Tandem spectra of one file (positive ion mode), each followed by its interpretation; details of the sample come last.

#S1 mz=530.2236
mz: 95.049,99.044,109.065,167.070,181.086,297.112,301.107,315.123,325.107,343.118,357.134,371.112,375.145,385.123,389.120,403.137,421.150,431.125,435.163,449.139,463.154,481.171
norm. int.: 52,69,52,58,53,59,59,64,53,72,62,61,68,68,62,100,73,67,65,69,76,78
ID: Ion formula probably C24H36NO12+. tR 429 s.

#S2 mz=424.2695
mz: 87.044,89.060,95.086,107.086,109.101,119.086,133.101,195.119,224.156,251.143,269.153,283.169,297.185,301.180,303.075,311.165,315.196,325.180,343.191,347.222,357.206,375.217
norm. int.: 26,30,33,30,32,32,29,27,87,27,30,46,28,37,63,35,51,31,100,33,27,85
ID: Ion formula probably C23H38NO6+. tR 626 s.
Peaks: 375.217: C22H31O5+ (loss of CH7NO); 357.206: C22H29O4+ (loss of CH9NO2); 347.222: C21H31O4+ (loss of C2H7NO2); 343.191: C21H27O4+ (loss of C2H11NO2); 325.180: C21H25O3+ (loss of C2H13NO3); 315.196: C20H27O3+ (loss of C3H11NO3); 311.165: C20H23O3+ (loss of C3H15NO3); 297.185: C20H25O2+ (loss of C3H13NO4); 224.156: C17H20+•; 133.101: C10H13+; 119.086: C9H11+; 109.101: C8H13+; 107.086: C8H11+; 95.086: C7H11+; 87.044: C4H7O2+

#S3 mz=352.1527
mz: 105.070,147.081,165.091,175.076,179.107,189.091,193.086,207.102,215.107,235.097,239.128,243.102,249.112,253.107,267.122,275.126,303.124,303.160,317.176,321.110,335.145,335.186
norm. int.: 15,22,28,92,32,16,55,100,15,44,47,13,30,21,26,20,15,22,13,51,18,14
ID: Precursor loses CH5N to 321.110. Fragments with one fitting formula: 165.091 C10H13O2+, 105.070 C8H9+. tR 545 s.

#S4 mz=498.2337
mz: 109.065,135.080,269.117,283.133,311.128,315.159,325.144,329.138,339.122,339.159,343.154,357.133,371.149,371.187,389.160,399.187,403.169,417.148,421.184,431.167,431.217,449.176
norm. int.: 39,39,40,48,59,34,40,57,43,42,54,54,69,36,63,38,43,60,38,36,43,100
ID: Ion formula probably C24H36NO10+. tR 540 s.
Peaks: 431.217: C20H33NO9+•; 389.160: C21H25O7+ (loss of C3H11NO3); 371.187: C22H27O5+ (loss of C2H9NO5); 371.149: C21H23O6+ (loss of C3H13NO4); 339.159: C21H23O4+ (loss of C3H13NO6); 315.159: C19H23O4+ (loss of C5H13NO6); 269.117: C17H17O3+; 135.080: C9H11O+; 109.065: C7H9O+

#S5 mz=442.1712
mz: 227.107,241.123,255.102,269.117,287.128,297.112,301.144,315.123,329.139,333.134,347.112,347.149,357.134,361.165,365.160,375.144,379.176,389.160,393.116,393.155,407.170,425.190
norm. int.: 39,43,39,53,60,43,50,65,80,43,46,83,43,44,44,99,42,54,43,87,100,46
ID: C20H28NO10+; most likely C20H24O10 as [M+NH4]+. No structure assigned. tR 378 s.
Peaks: 365.160: C19H25O7+ (loss of CH3NO3); 347.149: C19H23O6+ (loss of CH5NO4); 347.112: C18H19O7+ (loss of C2H9NO3); 333.134: C18H21O6+ (loss of C2H7NO4); 329.139: C19H21O5+ (loss of CH7NO5); 315.123: C18H19O5+ (loss of C2H9NO5); 301.144: C18H21O4+ (loss of C2H7NO6); 297.112: C18H17O4+ (loss of C2H11NO6); 287.128: C17H19O4+ (loss of C3H9NO6); 269.117: C17H17O3+ (loss of C3H11NO7); 241.123: C16H17O2+; 227.107: C15H15O2+

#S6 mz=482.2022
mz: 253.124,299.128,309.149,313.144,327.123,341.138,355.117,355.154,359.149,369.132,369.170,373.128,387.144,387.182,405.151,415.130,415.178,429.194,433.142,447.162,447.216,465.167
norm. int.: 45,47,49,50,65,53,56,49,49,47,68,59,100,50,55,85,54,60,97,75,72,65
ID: C23H32NO10+; most likely C23H28O10 as [M+NH4]+. No structure assigned. tR 411 s.

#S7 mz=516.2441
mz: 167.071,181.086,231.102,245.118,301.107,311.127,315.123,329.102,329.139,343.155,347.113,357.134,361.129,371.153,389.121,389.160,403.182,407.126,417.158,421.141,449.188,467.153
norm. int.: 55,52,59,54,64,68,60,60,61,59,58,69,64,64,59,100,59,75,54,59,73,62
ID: Ion formula probably C24H38NO11+. This ion alone may not settle the call. tR 446 s.

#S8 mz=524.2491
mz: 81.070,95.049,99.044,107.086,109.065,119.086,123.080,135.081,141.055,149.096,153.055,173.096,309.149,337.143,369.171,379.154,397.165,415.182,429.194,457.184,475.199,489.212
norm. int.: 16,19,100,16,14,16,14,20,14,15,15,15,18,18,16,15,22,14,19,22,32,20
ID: Ion formula probably C26H38NO10+. tR 503 s.
Peaks: 489.212: C26H33O9+ (loss of H2O + NH3); 397.165: C23H25O6+ (loss of C3H13NO4); 379.154: C23H23O5+ (loss of C3H15NO5); 173.096: C12H13O+; 153.055: C8H9O3+; 149.096: C10H13O+; 141.055: C7H9O3+; 135.081: C9H11O+; 123.080: C8H11O+; 119.086: C9H11+; 109.065: C7H9O+; 107.086: C8H11+; 99.044: C5H7O2+; 95.049: C6H7O+; 81.070: C6H9+

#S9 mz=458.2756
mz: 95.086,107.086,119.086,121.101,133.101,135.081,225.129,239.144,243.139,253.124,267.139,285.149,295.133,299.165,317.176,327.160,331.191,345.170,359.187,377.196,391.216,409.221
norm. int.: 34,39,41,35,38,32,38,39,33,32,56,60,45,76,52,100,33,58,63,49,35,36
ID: Ion formula probably C23H40NO8+. This ion alone may not settle the call. tR 603 s.
Peaks: 377.196: C21H29O6+ (loss of C2H11NO2); 345.170: C20H25O5+ (loss of C3H15NO3); 331.191: C20H27O4+ (loss of C3H13NO4); 327.160: C20H23O4+ (loss of C3H17NO4); 243.139: C16H19O2+; 239.144: C17H19O+; 135.081: C9H11O+; 133.101: C10H13+; 121.101: C9H13+; 119.086: C9H11+; 107.086: C8H11+; 95.086: C7H11+

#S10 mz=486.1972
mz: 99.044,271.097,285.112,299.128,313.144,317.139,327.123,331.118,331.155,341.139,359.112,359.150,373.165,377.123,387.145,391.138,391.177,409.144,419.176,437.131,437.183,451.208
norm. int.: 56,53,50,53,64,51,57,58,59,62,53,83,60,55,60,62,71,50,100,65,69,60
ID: Ion formula probably C22H32NO11+. tR 427 s.

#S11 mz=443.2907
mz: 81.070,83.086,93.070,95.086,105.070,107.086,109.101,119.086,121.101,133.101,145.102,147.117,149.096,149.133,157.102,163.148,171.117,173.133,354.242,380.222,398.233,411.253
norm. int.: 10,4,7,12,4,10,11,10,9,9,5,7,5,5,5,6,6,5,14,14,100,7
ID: Ion formula probably C26H39N2O4+. tR 642 s.
Peaks: 398.233: C24H32NO4+ (loss of C2H7N); 380.222: C24H30NO3+ (loss of C2H9NO); 354.242: C23H32NO2+ (loss of C3H7NO2); 173.133: C13H17+; 171.117: C13H15+; 163.148: C12H19+; 157.102: C12H13+; 149.133: C11H17+; 149.096: C10H13O+; 147.117: C11H15+; 145.102: C11H13+; 133.101: C10H13+; 121.101: C9H13+; 119.086: C9H11+; 109.101: C8H13+; 107.086: C8H11+; 105.070: C8H9+; 95.086: C7H11+; 93.070: C7H9+; 83.086: C6H11+; 81.070: C6H9+

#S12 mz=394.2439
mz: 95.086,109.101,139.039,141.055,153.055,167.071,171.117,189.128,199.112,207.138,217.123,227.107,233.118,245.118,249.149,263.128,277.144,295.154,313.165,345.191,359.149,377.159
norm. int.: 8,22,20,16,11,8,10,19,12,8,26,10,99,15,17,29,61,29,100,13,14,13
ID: Ion formula probably C18H36NO8+. This ion alone may not settle the call. tR 434 s.
Peaks: 345.191: C17H29O7+ (loss of CH7NO); 313.165: C16H25O6+ (loss of C2H11NO2); 295.154: C16H23O5+ (loss of C2H13NO3); 277.144: C16H21O4+ (loss of C2H15NO4); 263.128: C15H19O4+ (loss of C3H17NO4); 249.149: C15H21O3+ (loss of C3H15NO5); 207.138: C13H19O2+ (loss of C5H17NO6); 199.112: C14H15O+ (loss of C4H21NO7); 189.128: C13H17O+; 171.117: C13H15+; 167.071: C9H11O3+; 153.055: C8H9O3+; 141.055: C7H9O3+; 139.039: C7H7O3+; 109.101: C8H13+; 95.086: C7H11+

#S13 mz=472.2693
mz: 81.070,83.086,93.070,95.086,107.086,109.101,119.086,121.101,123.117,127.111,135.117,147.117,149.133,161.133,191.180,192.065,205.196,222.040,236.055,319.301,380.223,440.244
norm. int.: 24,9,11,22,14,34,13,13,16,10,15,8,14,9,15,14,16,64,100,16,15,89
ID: C27H38NO6+; most likely C27H37NO6 as [M+H]+. No structure assigned. tR 655 s.
Peaks: 440.244: C26H34NO5+ (loss of CH4O); 380.223: C24H30NO3+ (loss of C3H8O3); 236.055: C11H10NO5+; 222.040: C10H8NO5+; 205.196: C15H25+; 191.180: C14H23+; 161.133: C12H17+; 149.133: C11H17+; 147.117: C11H15+; 135.117: C10H15+; 127.111: C8H15O+; 123.117: C9H15+; 121.101: C9H13+; 119.086: C9H11+; 109.101: C8H13+; 107.086: C8H11+; 95.086: C7H11+; 93.070: C7H9+; 83.086: C6H11+; 81.070: C6H9+

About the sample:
Source given for the study: Ocean Environmental Samples
Instrument: Q Exactive
Method: Q Exactive
Project: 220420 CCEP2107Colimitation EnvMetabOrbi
Keywords: Ocean
